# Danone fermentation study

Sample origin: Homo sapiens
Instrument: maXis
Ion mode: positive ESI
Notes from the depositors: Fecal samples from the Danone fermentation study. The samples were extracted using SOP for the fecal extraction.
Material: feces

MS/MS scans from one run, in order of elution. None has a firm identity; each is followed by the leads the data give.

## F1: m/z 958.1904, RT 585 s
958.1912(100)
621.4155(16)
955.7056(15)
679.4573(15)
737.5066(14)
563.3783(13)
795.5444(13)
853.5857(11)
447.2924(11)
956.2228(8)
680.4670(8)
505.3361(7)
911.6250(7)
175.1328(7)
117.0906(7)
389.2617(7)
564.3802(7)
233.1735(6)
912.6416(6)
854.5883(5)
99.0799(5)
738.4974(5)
Small ions: 117.0906 C6H13O2+.

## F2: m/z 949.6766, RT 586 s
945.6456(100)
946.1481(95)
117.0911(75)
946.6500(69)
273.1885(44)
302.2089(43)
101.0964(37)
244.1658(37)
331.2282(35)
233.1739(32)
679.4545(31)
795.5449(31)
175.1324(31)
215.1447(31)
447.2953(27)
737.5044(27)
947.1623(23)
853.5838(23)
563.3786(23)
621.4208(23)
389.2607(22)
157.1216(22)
Small ions: 117.0911 C6H13O2+, 101.0964 C6H13O+.

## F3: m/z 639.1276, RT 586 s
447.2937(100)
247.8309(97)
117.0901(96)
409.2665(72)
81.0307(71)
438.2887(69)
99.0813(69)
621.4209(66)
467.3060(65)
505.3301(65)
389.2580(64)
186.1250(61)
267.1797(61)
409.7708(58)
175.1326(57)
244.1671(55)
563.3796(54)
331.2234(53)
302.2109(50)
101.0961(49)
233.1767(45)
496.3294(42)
Small ions: 101.0961 C6H13O+.
